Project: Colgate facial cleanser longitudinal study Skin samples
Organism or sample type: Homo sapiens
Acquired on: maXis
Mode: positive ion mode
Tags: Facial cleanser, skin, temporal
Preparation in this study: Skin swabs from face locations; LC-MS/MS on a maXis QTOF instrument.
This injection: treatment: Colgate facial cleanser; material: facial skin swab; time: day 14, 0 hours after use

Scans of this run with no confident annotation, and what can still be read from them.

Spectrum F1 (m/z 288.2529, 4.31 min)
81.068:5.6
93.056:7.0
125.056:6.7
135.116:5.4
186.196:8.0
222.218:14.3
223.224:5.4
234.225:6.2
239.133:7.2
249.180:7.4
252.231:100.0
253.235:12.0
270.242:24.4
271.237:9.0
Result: C16H34NO3+; most likely C16H33NO3 as [M+H]+. No structure assigned. A better scan would help confirm this. Estimated probability 0.73.
Peak formulas, by exact mass: 270.242 C16H32NO2+ (H2O lost) | 252.231 C16H30NO+ (2 H2O lost) | 135.116 C10H15+ (C6H19NO3 lost)

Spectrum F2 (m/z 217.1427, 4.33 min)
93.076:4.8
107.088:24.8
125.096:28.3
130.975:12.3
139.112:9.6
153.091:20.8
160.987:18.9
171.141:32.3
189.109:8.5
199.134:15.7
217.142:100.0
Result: Ion formula probably C11H21O4+.

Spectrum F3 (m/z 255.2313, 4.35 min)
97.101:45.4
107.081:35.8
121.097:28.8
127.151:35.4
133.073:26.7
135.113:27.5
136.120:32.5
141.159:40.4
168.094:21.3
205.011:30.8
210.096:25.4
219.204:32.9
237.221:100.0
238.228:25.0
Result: C16H31O2+; most likely C16H30O2 as [M+H]+. No structure assigned. Much of the strong signal is not assigned to this ion.

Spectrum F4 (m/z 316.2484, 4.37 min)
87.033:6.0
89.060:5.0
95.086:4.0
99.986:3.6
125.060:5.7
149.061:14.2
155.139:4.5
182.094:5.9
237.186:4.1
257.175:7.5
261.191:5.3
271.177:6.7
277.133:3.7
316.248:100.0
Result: Ion formula probably C17H34NO4+.

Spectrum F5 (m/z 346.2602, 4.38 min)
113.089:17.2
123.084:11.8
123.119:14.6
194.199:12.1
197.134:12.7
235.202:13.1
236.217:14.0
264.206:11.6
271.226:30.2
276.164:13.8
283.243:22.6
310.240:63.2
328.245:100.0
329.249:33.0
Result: Ion formula probably C18H36NO5+. A better scan would help confirm this.

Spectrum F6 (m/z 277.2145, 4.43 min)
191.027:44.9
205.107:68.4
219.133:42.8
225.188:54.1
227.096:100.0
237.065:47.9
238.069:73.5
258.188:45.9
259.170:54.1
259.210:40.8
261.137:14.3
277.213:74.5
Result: Ion formula C18H29O2+; adduct and structure open. A better scan would help confirm this. Much of the strong signal is not assigned to this ion.

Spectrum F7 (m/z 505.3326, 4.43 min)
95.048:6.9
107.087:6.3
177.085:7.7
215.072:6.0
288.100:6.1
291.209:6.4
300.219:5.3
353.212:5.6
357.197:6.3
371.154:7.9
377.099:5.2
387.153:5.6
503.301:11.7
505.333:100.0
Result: Ion formula C24H50NaO9+; adduct and structure open. Another ion of the same compound would help confirm this.

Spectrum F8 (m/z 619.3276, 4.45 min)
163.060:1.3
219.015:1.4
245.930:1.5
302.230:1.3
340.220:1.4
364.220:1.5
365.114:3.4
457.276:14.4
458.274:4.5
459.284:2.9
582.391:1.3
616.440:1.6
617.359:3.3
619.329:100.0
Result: Ion formula probably C28H52NaO13+. Another ion of the same compound would help confirm this. Estimated probability 0.71.
Peak formulas, by exact mass: 619.329 C28H52NaO13+ (precursor) | 457.276 C22H42NaO8+ (C6H10O5 lost) | 219.015 C7H7O8+ | 163.060 C6H11O5+

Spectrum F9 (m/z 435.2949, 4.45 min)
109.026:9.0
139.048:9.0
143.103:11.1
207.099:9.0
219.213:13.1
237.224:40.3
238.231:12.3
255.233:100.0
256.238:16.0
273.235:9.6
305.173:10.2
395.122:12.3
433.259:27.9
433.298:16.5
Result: Ion formula probably C22H43O8+.

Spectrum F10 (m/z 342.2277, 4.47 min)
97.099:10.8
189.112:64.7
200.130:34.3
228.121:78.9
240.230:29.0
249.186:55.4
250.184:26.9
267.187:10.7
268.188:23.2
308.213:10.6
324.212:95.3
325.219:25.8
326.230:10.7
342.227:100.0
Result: Ion formula probably C18H32NO5+. A better scan would help confirm this. Estimated probability 0.82.
Peak formulas, by exact mass: 342.227 C18H32NO5+ (precursor) | 268.188 C15H26NO3+ (C3H6O2 lost) | 249.186 C16H25O2+ (C2H7NO3 lost) | 240.230 C15H30NO+ (C3H2O4 lost) | 228.121 C11H18NO4+ (C7H14O lost) | 189.112 C9H17O4+ (C9H15NO lost)

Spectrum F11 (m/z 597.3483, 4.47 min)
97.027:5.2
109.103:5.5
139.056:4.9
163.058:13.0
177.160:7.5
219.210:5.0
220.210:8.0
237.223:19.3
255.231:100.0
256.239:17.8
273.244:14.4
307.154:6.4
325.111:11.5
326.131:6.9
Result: Ion formula probably C28H53O13+. Estimated probability 0.84.
Peak formulas, by exact mass: 325.111 C12H21O10+ | 307.154 C17H23O5+ | 273.244 C16H33O3+ | 255.231 C16H31O2+ | 237.223 C16H29O+ | 219.210 C16H27+
Ranked candidates for C28H52O13 [M+H]+: CC(CCCCCCCCCCCCCC(=O)O)OC1OC(CO)C(O)C(O)C1OC1OC(CO)C(O)C(O)C1O 8% | COC(=O)CCCCCCCCCCCCCCOC1OC(COC2OC(CO)C(O)C(O)C2O)C(O)C(O)C1O 8% | COC(=O)CCCCCCCCCCCCCCOC1OC(CO)C(OC2OC(CO)C(O)C(O)C2O)C(O)C1O 6% | O=C(O)CCCCCCCCCCCCCCCOC1OC(CO)C(O)C(O)C1OC1OC(CO)C(O)C(O)C1O 5% | CCCCCCCC(O)C(CCCCCC)C(=O)OCC1OC(OC2OC(CO)C(O)C(O)C2O)C(O)C(O)C1O 5% | not listed 68%

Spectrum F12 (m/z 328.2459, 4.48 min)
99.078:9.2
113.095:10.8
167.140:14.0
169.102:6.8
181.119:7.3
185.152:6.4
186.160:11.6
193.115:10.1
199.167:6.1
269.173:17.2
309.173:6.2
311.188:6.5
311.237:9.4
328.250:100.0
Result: Ion formula probably C18H34NO4+. A better scan would help confirm this.

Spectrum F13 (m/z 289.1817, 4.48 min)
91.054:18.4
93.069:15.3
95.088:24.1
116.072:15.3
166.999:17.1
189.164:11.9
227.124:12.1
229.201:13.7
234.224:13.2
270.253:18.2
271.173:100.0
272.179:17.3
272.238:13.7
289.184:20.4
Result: C15H29O3S+; most likely C15H28O3S as [M+H]+. No structure assigned. A better scan would help confirm this. Estimated probability 0.74.
Peak formulas, by exact mass: 289.184 C15H29O3S+ (precursor) | 271.173 C15H27O2S+ (H2O lost) | 189.164 C14H21+ (CH8O3S lost) | 93.069 C7H9+ (C8H20O3S lost) | 91.054 C7H7+ (C8H22O3S lost)

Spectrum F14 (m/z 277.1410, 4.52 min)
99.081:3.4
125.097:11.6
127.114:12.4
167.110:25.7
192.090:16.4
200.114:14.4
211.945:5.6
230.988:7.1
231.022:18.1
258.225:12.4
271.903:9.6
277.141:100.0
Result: Ion formula probably C14H22NaO4+. A better scan would help confirm this.

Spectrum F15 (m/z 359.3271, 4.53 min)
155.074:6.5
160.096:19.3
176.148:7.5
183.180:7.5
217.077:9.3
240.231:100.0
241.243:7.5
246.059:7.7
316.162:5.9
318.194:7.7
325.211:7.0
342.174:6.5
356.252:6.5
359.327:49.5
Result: [M]+ of C20H43N2O3; a weak lead is CCCCCCCCCCCC(=O)NCCC[N+](C)(C)CC(O)CO or something close to it. Class: Fatty Acyls. A better scan would help confirm this. Estimated probability 0.68.
Peak formulas, by exact mass: 359.327 C20H43N2O3+ (precursor) | 240.231 C15H30NO+ (C5H13NO2 lost) | 160.096 C7H14NO3+ (C13H29N lost)
Ranked candidates for C20H43N2O3 [M]+: CCCCCCCCCCCC(=O)NCCC[N+](C)(C)CC(O)CO 68% | not listed 32%

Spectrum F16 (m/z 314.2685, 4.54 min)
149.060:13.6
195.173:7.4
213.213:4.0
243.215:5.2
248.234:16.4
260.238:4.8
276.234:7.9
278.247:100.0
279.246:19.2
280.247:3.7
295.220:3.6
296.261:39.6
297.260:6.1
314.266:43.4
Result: Ion formula C18H36NO3+; adduct and structure open. A better scan would help confirm this. Estimated probability 0.91.
Peak formulas, by exact mass: 314.266 C18H36NO3+ (precursor) | 278.247 C18H32NO+ (2 H2O lost) | 260.238 C18H30N+ (3 H2O lost) | 195.173 C13H23O+ (C5H13NO2 lost)

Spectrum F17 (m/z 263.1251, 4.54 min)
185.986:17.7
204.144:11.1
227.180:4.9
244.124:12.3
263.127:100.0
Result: Ion formula probably C13H20NaO4+. A better scan would help confirm this.

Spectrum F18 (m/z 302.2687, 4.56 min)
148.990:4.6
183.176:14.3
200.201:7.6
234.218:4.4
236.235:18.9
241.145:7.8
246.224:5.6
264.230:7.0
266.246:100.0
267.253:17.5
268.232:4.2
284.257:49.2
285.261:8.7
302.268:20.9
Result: Tentatively the lipid SPB 17:1;O3 (C17H35NO3, [M+H]+). Estimated probability 0.65.
Peak formulas, by exact mass: 302.268 C17H36NO3+ (precursor) | 284.257 C17H34NO2+ (H2O lost) | 266.246 C17H32NO+ (2 H2O lost) | 200.201 C12H26NO+ (C5H10O2 lost)

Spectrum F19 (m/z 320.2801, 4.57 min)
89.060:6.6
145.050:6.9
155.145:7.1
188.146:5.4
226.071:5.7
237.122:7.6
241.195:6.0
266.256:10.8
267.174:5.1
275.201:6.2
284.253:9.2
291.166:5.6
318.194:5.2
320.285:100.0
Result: Fragments with one fitting formula: 89.060 C4H9O2+. Often a marker: 89.060 (polyethylene glycol unit); isomers are possible.

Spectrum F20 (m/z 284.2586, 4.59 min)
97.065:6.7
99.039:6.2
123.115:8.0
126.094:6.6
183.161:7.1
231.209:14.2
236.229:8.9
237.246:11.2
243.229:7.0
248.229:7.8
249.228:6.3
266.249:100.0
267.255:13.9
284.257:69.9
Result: Tentatively the lipid SPB 17:2;O2 (C17H33NO2, [M+H]+). Estimated probability 0.51.
Peak formulas, by exact mass: 284.257 C17H34NO2+ (precursor) | 266.249 C17H32NO+ (H2O lost) | 243.229 C15H31O2+ (C2H3N lost) | 231.209 C17H27+ (2 H2O + NH3 lost) | 97.065 C6H9O+ (C11H25NO lost)

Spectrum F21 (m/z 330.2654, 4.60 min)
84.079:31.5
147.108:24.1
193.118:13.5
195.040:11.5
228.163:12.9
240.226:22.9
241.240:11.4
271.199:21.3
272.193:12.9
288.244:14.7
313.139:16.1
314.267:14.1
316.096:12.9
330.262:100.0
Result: Ion formula probably C18H36NO4+. A better scan would help confirm this.

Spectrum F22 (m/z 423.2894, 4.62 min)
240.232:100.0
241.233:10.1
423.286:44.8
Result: Likely CCCCCCCCCCCC(=O)NCCC[N+](C)(C)CC(O)CS(=O)(=O)[O-] or a close isomer (C20H42N2O5S, [M+H]+). Class: Fatty Acyls. Estimated probability 0.80.
Peak formulas, by exact mass: 423.286 C20H43N2O5S+ (precursor) | 240.232 C15H30NO+ (C5H13NO4S lost)
Ranked candidates for C20H42N2O5S [M+H]+: CCCCCCCCCCCC(=O)NCCC[N+](C)(C)CC(O)CS(=O)(=O)[O-] 80% | not listed 20%

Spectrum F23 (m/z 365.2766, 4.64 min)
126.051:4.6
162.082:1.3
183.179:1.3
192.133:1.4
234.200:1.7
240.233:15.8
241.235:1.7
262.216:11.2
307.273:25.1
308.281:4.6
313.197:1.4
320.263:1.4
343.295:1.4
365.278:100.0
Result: [M+Na]+ of C19H38N2O3; a weak lead is Lauramidopropyl betaine, CCCCCCCCCCCC(=O)NCCC[N+](C)(C)CC(=O)[O-] or something close to it. A better scan would help confirm this. Estimated probability 0.56.
Peak formulas, by exact mass: 365.278 C19H38N2NaO3+ (precursor) | 262.216 C17H28NO+ (C2H10NNaO2 lost) | 240.233 C15H30NO+ (C4H8NNaO2 lost)
Ranked candidates for C19H38N2O3 [M+Na]+: Lauramidopropyl betaine, CCCCCCCCCCCC(=O)NCCC[N+](C)(C)CC(=O)[O-] 56% | not listed 44%

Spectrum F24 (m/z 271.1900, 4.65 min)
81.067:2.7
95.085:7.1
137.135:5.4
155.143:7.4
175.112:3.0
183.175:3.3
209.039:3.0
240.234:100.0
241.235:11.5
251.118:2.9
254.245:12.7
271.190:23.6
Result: Ion formula probably C15H27O4+. A better scan would help confirm this.

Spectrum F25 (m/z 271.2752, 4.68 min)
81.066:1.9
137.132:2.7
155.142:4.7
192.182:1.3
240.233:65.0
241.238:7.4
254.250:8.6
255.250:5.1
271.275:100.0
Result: C16H35N2O+; most likely C16H34N2O as [M+H]+. No structure assigned. A better scan would help confirm this. Estimated probability 0.78.
Peak formulas, by exact mass: 271.275 C16H35N2O+ (precursor) | 240.233 C15H30NO+ (CH5N lost) | 155.142 C10H19O+ (C6H16N2 lost) | 137.132 C10H17+ (C6H18N2O lost)
Ranked candidates for C16H34N2O [M+H]+: N-[3-(methylamino)propyl]dodecanamide, CCCCCCCCCCCC(=O)NCCCNC 10% | not listed 90%

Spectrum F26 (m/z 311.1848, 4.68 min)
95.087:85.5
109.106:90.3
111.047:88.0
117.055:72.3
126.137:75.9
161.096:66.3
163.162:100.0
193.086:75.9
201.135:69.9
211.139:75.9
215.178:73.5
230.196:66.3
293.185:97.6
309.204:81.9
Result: Fragments with one fitting formula: 117.055 C5H9O3+.

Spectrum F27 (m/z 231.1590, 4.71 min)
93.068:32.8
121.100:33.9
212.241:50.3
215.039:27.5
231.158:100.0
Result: Ion formula probably C12H23O4+.

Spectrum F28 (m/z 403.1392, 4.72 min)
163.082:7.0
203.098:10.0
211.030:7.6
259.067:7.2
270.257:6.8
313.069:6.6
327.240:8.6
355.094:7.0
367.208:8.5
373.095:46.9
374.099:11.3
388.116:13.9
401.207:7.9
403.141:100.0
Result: Ion formula C21H23O8+; adduct and structure open. A better scan would help confirm this.

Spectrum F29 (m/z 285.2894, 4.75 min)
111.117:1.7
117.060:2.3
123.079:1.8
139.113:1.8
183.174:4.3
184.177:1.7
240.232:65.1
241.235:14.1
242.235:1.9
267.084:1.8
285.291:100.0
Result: C17H37N2O+; most likely C17H36N2O as [M+H]+. No structure assigned. A better scan would help confirm this. Estimated probability 0.90.
Peak formulas, by exact mass: 285.291 C17H37N2O+ (precursor) | 240.232 C15H30NO+ (C2H7N lost) | 183.174 C12H23O+ (C5H14N2 lost)
Ranked candidates for C17H36N2O [M+H]+: N-[3-(Dimethylamino)propyl]dodecanamide, CCCCCCCCCCCC(=O)NCCCN(C)C 9% | N-[2-(dimethylamino)ethyl]tridecanamide, CCCCCCCCCCCCC(=O)NCCN(C)C 4% | N-[3-(ethylamino)propyl]dodecanamide, CCCCCCCCCCCC(=O)NCCCNCC 3% | not listed 84%
